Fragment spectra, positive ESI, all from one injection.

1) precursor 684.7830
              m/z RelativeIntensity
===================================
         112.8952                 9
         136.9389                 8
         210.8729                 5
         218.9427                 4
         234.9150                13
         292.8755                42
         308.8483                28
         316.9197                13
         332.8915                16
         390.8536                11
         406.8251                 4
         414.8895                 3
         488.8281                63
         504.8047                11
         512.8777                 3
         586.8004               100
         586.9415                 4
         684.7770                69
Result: Likely inorganic or metal-containing ion. (p = 0.80). Retention 27 s.

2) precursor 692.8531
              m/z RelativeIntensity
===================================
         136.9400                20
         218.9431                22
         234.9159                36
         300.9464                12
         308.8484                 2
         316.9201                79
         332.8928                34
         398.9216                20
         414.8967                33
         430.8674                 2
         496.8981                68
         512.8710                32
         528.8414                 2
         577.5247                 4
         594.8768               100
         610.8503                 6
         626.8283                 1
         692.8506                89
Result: Likely inorganic or metal-containing ion. (p = 0.80). Retention 27 s.

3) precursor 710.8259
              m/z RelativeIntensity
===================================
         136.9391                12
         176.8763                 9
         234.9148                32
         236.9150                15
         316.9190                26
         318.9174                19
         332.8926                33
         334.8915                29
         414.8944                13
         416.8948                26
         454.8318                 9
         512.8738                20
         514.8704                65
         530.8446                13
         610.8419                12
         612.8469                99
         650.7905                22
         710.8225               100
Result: Reads as salt cluster ion (C9H13O20PNa7K2+). (p = 0.53). Retention 27 s.

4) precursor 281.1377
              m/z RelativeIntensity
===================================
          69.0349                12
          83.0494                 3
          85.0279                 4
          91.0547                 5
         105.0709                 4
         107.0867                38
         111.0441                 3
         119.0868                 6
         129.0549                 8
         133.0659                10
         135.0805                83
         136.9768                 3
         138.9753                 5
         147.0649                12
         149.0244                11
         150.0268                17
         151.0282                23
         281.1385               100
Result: The ion is C15H21O5+. This scan alone may not settle the call. Retention 28 s.

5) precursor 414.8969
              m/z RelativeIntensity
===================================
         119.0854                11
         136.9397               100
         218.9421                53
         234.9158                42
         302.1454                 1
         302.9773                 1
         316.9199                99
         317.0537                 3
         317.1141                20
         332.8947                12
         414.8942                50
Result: Likely inorganic or metal-containing ion. (p = 0.80). Retention 28 s.

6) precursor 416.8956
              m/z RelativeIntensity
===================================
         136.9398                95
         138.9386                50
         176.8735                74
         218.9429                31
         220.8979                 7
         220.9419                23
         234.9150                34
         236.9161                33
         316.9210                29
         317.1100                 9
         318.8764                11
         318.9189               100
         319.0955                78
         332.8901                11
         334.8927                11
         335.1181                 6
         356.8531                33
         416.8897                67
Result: Likely inorganic or metal-containing ion. (p = 0.80). Retention 29 s.

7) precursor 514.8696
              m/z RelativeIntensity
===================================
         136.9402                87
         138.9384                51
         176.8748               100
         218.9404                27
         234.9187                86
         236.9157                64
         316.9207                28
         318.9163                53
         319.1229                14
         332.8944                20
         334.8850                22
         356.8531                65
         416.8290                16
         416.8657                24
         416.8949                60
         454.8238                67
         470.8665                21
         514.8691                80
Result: Likely inorganic or metal-containing ion. (p = 0.80). Retention 29 s.

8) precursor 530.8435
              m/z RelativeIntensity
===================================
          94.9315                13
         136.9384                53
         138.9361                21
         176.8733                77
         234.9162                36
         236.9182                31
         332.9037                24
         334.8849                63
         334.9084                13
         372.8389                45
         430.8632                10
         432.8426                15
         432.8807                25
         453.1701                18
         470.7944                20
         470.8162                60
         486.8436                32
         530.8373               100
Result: Likely inorganic or metal-containing ion. (p = 0.65). Retention 29 s.

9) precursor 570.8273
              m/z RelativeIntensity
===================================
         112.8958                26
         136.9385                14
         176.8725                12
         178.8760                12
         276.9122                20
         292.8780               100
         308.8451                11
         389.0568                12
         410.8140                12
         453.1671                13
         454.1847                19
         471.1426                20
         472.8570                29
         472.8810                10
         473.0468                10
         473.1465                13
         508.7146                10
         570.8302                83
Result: Likely inorganic or metal-containing ion. (p = 0.65). Retention 29 s.

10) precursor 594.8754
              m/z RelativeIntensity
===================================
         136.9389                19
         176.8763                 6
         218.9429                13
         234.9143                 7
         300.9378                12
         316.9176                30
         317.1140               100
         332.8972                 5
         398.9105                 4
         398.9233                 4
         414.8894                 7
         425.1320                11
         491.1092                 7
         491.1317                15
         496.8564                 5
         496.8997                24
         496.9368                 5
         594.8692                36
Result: Likely inorganic or metal-containing ion. (p = 0.80). Retention 30 s.

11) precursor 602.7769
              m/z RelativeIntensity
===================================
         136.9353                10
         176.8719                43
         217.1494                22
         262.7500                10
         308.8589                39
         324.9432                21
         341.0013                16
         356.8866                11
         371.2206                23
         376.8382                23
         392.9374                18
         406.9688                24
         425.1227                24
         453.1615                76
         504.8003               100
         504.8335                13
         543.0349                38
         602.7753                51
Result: Likely inorganic or metal-containing ion. (p = 0.65). Retention 30 s.

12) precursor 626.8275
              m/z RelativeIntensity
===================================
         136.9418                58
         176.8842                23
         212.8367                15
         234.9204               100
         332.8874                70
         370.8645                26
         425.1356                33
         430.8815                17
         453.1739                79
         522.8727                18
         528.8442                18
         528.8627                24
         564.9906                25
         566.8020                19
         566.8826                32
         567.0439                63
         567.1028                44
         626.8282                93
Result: Likely inorganic or metal-containing ion. (p = 0.65). Retention 30 s.

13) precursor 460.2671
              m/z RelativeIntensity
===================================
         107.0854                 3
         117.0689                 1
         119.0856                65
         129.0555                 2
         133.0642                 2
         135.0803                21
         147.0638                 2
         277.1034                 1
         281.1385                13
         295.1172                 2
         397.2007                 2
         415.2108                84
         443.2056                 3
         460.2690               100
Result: Tentative composition C26H38NO6+. (p = 0.59). Retention 36 s.
Assigned peaks: 460.2690 C26H38NO6+ precursor; 415.2108 C24H31O6+; 281.1385 C15H21O5+; 135.0803 C9H11O+; 119.0856 C9H11+

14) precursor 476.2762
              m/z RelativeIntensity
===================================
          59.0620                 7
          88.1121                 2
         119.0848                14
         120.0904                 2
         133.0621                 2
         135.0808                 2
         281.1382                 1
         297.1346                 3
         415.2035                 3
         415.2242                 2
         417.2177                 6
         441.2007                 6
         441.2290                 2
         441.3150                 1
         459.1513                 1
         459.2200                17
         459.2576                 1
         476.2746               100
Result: Low-mass fragments fit 135.0808 C9H11O+, 119.0848 C9H11+, 88.1121 C5H14N+. Retention 36 s.

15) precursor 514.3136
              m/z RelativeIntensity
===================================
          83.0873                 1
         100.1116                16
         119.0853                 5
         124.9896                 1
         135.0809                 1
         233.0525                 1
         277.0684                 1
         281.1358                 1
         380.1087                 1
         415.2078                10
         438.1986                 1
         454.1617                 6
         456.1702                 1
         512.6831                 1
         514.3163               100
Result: Low-mass fragments fit 135.0809 C9H11O+, 119.0853 C9H11+, 100.1116 C6H14N+. Retention 37 s.

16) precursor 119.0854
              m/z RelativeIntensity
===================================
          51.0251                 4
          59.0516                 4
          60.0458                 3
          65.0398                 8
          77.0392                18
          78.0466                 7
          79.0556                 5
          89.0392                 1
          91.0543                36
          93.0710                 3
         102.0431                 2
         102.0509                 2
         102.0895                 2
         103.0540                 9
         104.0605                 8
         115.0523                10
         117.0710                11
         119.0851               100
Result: Tentative composition C9H11+. May be an in-source fragment. (p = 0.65). Retention 38 s.
Assigned peaks: 119.0851 C9H11+ precursor; 103.0540 C8H7+; 91.0543 C7H7+; 78.0466 C6H6+•; 77.0392 C6H5+

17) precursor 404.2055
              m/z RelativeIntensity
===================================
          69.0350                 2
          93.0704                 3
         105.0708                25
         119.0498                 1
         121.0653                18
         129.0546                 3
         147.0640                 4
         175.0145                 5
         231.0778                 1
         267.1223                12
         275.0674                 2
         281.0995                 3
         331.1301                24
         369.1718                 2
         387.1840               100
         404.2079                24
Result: Tentative composition C22H30NO6+. Retention 39 s.

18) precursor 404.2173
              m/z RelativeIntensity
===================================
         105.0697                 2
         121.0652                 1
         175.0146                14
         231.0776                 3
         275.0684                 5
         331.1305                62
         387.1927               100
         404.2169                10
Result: Likely metal adduct ion. (p = 0.57). Retention 48 s.

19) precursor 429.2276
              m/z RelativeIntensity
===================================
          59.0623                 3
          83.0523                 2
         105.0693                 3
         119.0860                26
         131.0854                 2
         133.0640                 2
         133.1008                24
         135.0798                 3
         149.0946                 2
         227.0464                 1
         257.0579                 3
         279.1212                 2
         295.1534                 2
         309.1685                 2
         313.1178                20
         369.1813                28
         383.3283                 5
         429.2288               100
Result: Tentative composition C25H33O6+. This scan alone may not settle the call. Retention 51 s.

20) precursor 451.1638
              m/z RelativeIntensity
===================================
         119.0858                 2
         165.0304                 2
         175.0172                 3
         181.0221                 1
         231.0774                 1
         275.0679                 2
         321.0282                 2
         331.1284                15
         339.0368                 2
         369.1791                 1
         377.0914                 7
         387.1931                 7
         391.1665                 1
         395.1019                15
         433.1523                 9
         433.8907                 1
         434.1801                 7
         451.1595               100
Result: Precursor loses H2O to 433.1523, C4H8 to 395.1019. Low-mass fragments fit 119.0858 C9H11+. Retention 51 s.

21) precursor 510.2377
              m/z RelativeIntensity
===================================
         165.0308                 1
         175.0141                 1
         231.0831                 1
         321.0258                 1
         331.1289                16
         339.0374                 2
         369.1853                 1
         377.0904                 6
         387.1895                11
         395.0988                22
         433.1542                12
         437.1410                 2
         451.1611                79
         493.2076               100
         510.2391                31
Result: Tentative composition C22H42NO8P2+. This scan alone may not settle the call. Retention 52 s.

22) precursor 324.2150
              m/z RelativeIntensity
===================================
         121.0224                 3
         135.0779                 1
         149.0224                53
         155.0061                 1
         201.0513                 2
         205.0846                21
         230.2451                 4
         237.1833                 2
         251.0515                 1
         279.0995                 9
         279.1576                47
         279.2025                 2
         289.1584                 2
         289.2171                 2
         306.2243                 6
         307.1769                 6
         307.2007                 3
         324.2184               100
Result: Tentative composition C18H30NO4+. This scan alone may not settle the call. (p = 0.89). Retention 56 s.
Assigned peaks: 324.2184 C18H30NO4+ precursor; 279.1576 C16H23O4+; 149.0224 C8H5O3+

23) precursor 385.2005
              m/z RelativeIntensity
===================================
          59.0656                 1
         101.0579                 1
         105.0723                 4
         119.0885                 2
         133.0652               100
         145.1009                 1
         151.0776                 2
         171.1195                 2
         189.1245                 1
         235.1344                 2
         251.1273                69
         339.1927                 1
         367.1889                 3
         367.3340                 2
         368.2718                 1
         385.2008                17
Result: Likely formula C23H28O5 ([M+H]+, ion C23H29O5+). (p = 0.86). Retention 56 s.
Assigned peaks: 385.2008 C23H29O5+ precursor; 251.1273 C14H19O4+; 133.0652 C9H9O+

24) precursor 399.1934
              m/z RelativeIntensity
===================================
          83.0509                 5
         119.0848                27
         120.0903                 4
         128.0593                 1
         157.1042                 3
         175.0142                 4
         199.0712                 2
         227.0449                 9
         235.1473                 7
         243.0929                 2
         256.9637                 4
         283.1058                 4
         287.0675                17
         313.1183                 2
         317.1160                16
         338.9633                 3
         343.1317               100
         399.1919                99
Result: Precursor loses C4H8 to 343.1317. Low-mass fragments fit 119.0848 C9H11+. Formula candidates: C19H31N2O5S+ (score 0.15, explains 65%). Retention 56 s.

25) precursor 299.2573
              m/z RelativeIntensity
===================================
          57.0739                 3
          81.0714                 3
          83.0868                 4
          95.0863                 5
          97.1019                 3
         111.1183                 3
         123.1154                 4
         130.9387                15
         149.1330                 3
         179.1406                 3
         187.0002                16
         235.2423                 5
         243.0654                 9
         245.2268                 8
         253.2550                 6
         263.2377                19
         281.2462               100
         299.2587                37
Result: Likely formula C18H34O3 ([M+H]+, ion C18H35O3+). This scan alone may not settle the call. (p = 0.77). Retention 58 s.
Assigned peaks: 299.2587 C18H35O3+ precursor; 281.2462 C18H33O2+; 263.2377 C18H31O+; 245.2268 C18H29+; 235.2423 C17H31+; 95.0863 C7H11+
Possible structures for C18H34O3 [M+H]+ (probability): 0.12 10-Oxooctadecanoic acid, CCCCCCCCC(=O)CCCCCCCCC(=O)O; 0.06 12-Oxooctadecanoic acid, CCCCCCC(=O)CCCCCCCCCCC(=O)O; 0.03 4-Oxooctadecanoic acid, CCCCCCCCCCCCCCC(=O)CCC(=O)O; 0.79 none of these

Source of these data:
Organism or sample type: Mus musculus
Study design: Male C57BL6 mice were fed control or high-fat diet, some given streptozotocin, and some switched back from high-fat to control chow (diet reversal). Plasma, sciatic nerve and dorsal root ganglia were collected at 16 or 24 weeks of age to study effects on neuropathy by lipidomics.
Material: sciatic nerve
Strain: C57BL/6
Treatment: high-fat diet plus streptozotocin
Time: 16 weeks of age
Project: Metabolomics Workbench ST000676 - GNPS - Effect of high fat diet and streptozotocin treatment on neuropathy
